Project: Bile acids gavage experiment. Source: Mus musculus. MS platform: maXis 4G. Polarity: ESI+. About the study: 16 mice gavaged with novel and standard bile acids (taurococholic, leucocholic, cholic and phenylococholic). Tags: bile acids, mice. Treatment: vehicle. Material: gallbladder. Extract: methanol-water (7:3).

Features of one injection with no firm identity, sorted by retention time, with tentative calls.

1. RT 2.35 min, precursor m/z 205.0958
91.0536   269 (C7H7+) | 115.0550   999 (C9H7+ loss of C2H6N2O2) | 117.0570   358 (C8H7N+•) | 118.0478   110 | 118.0662   683 |
130.0664   118 | 132.0808   200 (C9H10N+ loss of C2H3NO2) | 142.0659   298 (C10H8N+ loss of CH5NO2) | 143.0724   384 (C10H9N+•) | 144.0814   195 (C10H10N+ loss of CH3NO2)
Result: Likely formula C11H12N2O2 ([M+H]+, ion C11H13N2O2+). Class: Indoles and derivatives. This scan alone may not settle the call.
Possible structures for C11H12N2O2 [M+H]+ (probability): Tryptophan, NC(Cc1c[nH]c2ccccc12)C(=O)O 13% | not listed 87%

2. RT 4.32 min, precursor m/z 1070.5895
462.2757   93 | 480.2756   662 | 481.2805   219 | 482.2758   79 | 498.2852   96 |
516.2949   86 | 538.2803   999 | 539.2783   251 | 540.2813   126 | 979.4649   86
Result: The ion is C52H93N3NaO14S2+. This ion alone may not settle the call. Much of the strong signal is not assigned to this ion.

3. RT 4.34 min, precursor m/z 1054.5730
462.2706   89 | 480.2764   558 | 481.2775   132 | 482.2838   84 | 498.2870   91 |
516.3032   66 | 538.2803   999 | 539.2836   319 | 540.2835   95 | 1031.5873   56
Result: The ion is C52H90N2NaO14S2+. The selected precursor is its M+1 isotope peak.

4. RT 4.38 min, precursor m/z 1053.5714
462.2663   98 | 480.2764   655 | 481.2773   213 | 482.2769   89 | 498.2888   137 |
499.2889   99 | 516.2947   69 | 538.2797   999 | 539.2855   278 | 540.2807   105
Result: The ion is C52H90N2NaO14S2+. Much of the strong signal is not assigned to this ion.

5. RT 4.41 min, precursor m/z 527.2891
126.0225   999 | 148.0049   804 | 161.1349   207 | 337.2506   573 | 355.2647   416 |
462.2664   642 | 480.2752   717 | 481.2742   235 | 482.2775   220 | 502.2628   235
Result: Unassigned.

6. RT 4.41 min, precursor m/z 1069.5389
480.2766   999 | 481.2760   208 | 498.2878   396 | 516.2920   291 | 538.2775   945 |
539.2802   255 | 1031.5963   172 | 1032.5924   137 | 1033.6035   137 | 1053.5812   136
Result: Best ion formula, uncertain: C52H90KN2O14S2+. This ion alone may not settle the call.

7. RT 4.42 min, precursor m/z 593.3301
343.1614   833 (C14H23N4O6+) | 344.1722   999 (C19H24N2O4+•) | 345.1799   278 (C19H25N2O4+) | 468.2495   181 (C26H34N3O5+) | 469.2505   173 (C30H33N2O3+) |
470.2680   241 (C31H36NO3+) | 554.2430   465 | 555.2541   187 | 572.2574   274 | 593.3265   343
Result: Likely formula C33H44N4O6 ([M+H]+, ion C33H45N4O6+). Class: Tetrapyrroles and derivatives.
Possible structures for C33H44N4O6 [M+H]+ (probability): CCC1=C(C)C(=O)NC1CC1=NC(=Cc2[nH]c(CC3NC(=O)C(CC)C3C)c(C)c2CCC(=O)O)C(CCC(=O)O)=C1C (in silico) 12% | CCC=C(C)C(Cc1[nH]c(C=C2N=C(CC3NC(=O)C(C)=C3CC)C(C)=C2CCC(=O)O)c(CCC(=O)O)c1C)NC=O 4% | not listed 84%

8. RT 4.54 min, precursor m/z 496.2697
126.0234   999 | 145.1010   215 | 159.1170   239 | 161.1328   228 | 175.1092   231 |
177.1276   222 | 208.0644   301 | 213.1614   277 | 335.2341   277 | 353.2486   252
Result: The ion is C26H42NO6S+.

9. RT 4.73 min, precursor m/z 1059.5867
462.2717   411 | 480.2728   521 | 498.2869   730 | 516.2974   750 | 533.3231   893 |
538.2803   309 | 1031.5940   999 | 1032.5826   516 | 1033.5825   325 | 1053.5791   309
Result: Losses from the precursor: HCN to 1032.5826, CO to 1031.5940.

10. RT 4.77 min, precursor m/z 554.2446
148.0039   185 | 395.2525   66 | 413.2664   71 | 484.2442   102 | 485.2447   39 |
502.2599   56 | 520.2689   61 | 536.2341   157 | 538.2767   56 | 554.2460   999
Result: Formula candidates: C27H35F3N3O6+ (72% of fragment height).

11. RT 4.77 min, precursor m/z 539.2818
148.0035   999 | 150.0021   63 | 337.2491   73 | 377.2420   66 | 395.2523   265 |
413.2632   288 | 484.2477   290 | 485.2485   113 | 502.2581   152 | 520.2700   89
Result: Tentatively Taurocholic acid, CC(CCC(=O)NCCS(=O)(=O)O)C1CCC2C3C(O)CC4CC(O)CCC4(C)C3CC(O)C12C or a related isomer (C26H45NO7S, [M+Na]+). The selected precursor is its M+1 isotope peak.

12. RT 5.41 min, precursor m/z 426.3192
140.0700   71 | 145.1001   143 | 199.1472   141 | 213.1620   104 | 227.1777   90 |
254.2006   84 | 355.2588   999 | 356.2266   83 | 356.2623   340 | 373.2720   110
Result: The ion is C24H44NO5+. Much of the strong signal is not assigned to this ion.

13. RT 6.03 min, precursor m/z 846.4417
119.0858   685 (C9H11+) | 120.0883   84 | 129.0520   61 | 135.0048   34 | 135.0809   186 (C9H11O+) |
281.1352   246 | 295.1182   41 (C15H19O6+) | 415.2093   859 (C24H31O6+) | 416.2115   164 | 437.1931   999 (C26H29O6+)
Result: Best ion formula, uncertain: C48H64NO12+. This ion alone may not settle the call.

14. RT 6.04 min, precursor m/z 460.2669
107.0862   205 (C8H11+) | 119.0864   999 (C9H11+) | 120.0868   134 | 133.0663   63 | 135.0823   362 |
177.0906   55 (C11H13O2+) | 264.2681   53 (C18H34N+) | 320.2852   50 | 408.3042   76 | 426.3249   79
Result: Best ion formula, uncertain: C26H38NO6+. This scan alone may not settle the call.

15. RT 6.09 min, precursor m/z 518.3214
86.0989   56 | 104.1084   221 | 125.0025   107 | 147.1160   87 (C11H15+) | 158.9647   58 |
184.0723   999 | 186.0661   68 | 241.0931   73 | 311.2586   108 (C19H35O3+) | 518.3174   62 (precursor)
Result: Likely formula C26H48NO7P ([M+H]+, ion C26H49NO7P+). Class: Glycerophospholipids.

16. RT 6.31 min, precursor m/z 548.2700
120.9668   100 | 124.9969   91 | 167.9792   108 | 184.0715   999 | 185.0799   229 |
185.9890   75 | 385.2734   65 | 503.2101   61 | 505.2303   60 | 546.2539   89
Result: The ion is C27H44NNaO7P+. This ion alone may not settle the call.

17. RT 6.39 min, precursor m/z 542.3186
86.0980   89 | 104.1075   371 (C5H14NO+) | 124.9999   32 | 146.9814   229 (C2H5NaO4P+) | 184.0727   999 |
185.0769   44 | 337.2748   110 (C21H37O3+) | 483.2455   603 (C23H41NaO7P+ loss of C3H9N) | 484.2470   110 | 542.3156   33 (precursor)
Result: Best ion formula, uncertain: C26H50NNaO7P+. Class: Glycerophospholipids.

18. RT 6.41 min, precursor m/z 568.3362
86.0974   37 | 104.1074   240 (C5H14NO+) | 124.9991   49 (C2H6O4P+) | 146.9819   57 | 184.0728   999 |
185.0751   38 | 507.2475   107 | 508.2473   29 | 568.3393   37 (precursor)
Result: Likely the lipid LPC 22:6 (C30H50NO7P, [M+H]+).

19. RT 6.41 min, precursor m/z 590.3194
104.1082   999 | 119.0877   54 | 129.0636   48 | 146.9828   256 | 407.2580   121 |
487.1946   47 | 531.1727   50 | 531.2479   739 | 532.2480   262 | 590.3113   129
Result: Best ion formula, uncertain: C30H50NNaO7P+. This scan alone may not settle the call.

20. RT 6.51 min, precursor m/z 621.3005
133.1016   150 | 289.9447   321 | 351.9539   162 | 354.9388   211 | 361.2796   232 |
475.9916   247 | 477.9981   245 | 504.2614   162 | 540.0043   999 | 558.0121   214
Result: The ion is C29H50O12P+. This scan alone may not settle the call. Much of the strong signal is not assigned to this ion.

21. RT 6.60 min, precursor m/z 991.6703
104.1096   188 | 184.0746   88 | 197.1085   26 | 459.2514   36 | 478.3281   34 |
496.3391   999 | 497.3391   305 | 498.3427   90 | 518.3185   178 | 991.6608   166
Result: Best ion formula, uncertain: C48H101N2O14P2+. Class: Glycerophospholipids.

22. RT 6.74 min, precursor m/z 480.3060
104.1087   95 | 121.1039   95 | 135.0040   93 | 149.1263   71 | 155.0075   87 |
173.0180   67 | 184.0740   188 | 308.2928   129 (C20H38NO+) | 339.2879   999 (C21H39O3+) | 340.2869   160
Result: The ion is C23H47NO7P+. Class: Glycerophospholipids. This scan alone may not settle the call.

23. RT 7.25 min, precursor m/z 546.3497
104.1082   452 | 105.1108   54 | 146.9813   476 (C2H5NaO4P+) | 176.9908   51 | 184.0732   73 |
341.3042   246 (C21H41O3+) | 343.3003   40 (C24H39O+) | 487.2784   999 (C23H45NaO7P+ loss of C3H9N) | 488.2825   251 | 546.3527   79 (precursor)
Result: Tentatively the lipid LPC 18:0 (C26H54NO7P, [M+Na]+).

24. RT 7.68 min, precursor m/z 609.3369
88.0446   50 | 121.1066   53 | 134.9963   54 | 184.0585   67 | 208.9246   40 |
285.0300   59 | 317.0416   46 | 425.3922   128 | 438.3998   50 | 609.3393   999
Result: Best ion formula, uncertain: C34H50NaO8+. This ion alone may not settle the call.

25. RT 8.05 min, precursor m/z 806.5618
133.0869   76 | 146.9807   523 | 147.0984   90 | 164.9929   69 | 184.0720   999 |
623.5085   128 | 624.5104   115 | 747.4925   102 (C43H72O8P+ loss of C3H9N) | 748.4973   80 | 749.4956   78
Result: Likely formula C46H80NO8P ([M+H]+, ion C46H81NO8P+). Class: Glycerophospholipids.

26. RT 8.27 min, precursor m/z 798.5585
101.0983   56 | 133.0890   53 | 147.1020   122 (C7H15O3+) | 177.1091   54 | 184.0731   999 |
185.0746   141 | 191.1233   63 | 198.0753   63 (C9H12NO4+) | 476.9137   51 | 656.5558   67
Result: Likely the lipid PC 36:4;O (C44H80NO9P, [M+H]+).

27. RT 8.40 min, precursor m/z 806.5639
146.9821   730 | 184.0719   999 | 601.5146   99 | 623.4958   335 | 624.5174   84 |
625.5015   118 | 626.5212   76 | 747.4918   133 (C43H72O8P+ loss of C3H9N) | 748.4912   163 (C42H71NO8P+ loss of C4H10) | 806.5654   396 (precursor)
Result: Likely formula C46H80NO8P ([M+H]+, ion C46H81NO8P+). Class: Glycerophospholipids.

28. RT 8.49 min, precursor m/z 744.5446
95.0873   48 | 115.1086   45 | 133.0847   112 | 146.9806   92 | 184.0718   999 |
185.0782   83 | 355.2214   46 | 369.3738   49 (C24H49O2+) | 603.5333   173 (C39H71O4+) | 604.5393   115 (C35H75NO4P+)
Result: Best ion formula, uncertain: C41H79NO8P+. Class: Glycerophospholipids. This scan alone may not settle the call.

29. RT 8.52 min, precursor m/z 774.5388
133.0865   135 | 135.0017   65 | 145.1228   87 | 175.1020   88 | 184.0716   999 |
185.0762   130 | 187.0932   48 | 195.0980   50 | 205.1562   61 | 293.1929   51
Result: The ion is C45H77NO7P+. This scan alone may not settle the call.

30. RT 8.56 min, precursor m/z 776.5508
101.0986   74 | 133.0857   242 | 146.9802   144 | 184.0733   999 | 185.0730   76 |
205.1438   97 (C10H21O4+) | 307.2971   92 | 386.2762   156 | 693.9929   70 | 733.5345   72
Result: Best ion formula, uncertain: C45H79NO7P+. This scan alone may not settle the call.
